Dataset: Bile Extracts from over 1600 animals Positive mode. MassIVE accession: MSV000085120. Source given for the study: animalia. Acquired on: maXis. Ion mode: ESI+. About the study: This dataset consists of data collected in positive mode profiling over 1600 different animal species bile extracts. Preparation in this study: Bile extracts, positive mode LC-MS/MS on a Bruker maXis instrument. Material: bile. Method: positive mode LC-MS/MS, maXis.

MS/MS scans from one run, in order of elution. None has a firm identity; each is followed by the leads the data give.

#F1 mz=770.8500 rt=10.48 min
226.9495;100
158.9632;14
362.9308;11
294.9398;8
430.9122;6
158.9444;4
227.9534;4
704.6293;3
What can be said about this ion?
Probably not a sample metabolite as such: salt cluster ion, C11H7O18F6Na10+.

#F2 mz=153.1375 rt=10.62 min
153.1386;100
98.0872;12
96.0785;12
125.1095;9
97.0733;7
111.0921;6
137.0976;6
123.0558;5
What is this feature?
The ion is C9H17N2+. This scan alone may not settle the call.

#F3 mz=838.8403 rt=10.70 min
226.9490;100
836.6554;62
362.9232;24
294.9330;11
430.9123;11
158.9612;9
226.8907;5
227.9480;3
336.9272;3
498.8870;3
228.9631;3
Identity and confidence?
Probably not a sample metabolite as such: salt cluster ion, C12H8O20F6Na11+. This scan alone may not settle the call.

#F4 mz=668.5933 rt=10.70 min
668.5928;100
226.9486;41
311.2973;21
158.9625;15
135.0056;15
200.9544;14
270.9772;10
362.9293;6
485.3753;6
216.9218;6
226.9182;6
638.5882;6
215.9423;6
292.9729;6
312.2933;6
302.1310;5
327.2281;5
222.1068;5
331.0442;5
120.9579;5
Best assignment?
Reads as inorganic or metal-containing ion.

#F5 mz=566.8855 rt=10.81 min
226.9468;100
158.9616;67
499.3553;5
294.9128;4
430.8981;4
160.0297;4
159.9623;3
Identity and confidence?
Probably not a sample metabolite as such: salt cluster ion, C8O8F12Na5+.

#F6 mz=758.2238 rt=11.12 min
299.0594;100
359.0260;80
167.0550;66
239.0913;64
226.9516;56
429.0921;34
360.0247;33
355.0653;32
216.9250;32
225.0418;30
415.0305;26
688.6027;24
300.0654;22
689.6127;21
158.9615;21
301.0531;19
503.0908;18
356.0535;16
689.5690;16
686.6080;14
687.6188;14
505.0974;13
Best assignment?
Reads as siloxane background ion. This scan alone may not settle the call.

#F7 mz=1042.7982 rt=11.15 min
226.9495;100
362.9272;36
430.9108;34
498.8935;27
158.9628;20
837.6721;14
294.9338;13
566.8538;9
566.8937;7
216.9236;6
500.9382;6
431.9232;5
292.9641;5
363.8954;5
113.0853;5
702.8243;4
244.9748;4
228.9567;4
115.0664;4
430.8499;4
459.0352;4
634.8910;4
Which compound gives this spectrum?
Probably not a sample metabolite as such: salt cluster ion, C15H13O28F3Na15+.

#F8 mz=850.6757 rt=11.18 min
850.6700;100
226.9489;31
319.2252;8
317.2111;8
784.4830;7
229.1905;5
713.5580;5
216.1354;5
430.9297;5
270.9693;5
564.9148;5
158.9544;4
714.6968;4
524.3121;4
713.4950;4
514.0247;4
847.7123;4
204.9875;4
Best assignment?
Tentative composition C48H93NNaO9+. This ion alone may not settle the call.

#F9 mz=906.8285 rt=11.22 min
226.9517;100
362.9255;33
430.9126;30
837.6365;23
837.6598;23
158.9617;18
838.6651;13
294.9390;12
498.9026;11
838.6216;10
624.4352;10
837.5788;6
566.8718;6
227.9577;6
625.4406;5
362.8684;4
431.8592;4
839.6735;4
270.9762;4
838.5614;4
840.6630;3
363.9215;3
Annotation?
Probably not a sample metabolite as such: salt cluster ion, C13H13O26Na14+.

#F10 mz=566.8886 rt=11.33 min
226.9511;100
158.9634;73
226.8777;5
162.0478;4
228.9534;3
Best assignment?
Probably not a sample metabolite as such: salt cluster ion, C8O8F12Na5+.

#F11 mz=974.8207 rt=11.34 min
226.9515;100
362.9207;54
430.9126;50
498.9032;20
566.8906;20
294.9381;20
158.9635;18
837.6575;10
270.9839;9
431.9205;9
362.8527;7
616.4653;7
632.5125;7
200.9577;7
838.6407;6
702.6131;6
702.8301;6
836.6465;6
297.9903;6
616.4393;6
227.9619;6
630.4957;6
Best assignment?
Tentative composition C63H108NO6+. This scan alone may not settle the call. Much of the strong signal is not assigned to this ion.

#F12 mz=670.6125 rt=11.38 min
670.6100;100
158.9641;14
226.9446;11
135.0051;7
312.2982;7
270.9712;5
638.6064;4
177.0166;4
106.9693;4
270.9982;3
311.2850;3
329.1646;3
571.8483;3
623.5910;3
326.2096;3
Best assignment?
Tentative composition C44H80NO3+. This scan alone may not settle the call.

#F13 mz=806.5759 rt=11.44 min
670.6107;100 C44H80NO3+
671.6187;37
226.9467;18
672.6309;12
674.6246;8
674.5781;7
670.4512;4
430.8975;4
158.9635;4
270.9650;3
294.9355;3
675.5876;3
Identity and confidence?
A weak lead: PC 38:6, C46H80NO8P, [M+H]+. This scan alone may not settle the call.

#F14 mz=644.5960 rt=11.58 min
644.5907;100 precursor
264.2654;46
252.2648;8 C17H34N+
282.2586;6
135.0036;5
238.9135;5
158.9401;4
154.9899;3
364.3327;3
373.2254;3
612.6013;3
205.0520;3
203.0271;3
Identity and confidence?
A weak lead: Cer 40:1;O2, C40H79NO3, [M+Na]+.

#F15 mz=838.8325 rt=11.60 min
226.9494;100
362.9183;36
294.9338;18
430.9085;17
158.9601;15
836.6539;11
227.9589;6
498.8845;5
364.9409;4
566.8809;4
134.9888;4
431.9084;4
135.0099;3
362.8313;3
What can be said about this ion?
Probably not a sample metabolite as such: salt cluster ion, C9H8O17F12P2Na7+.
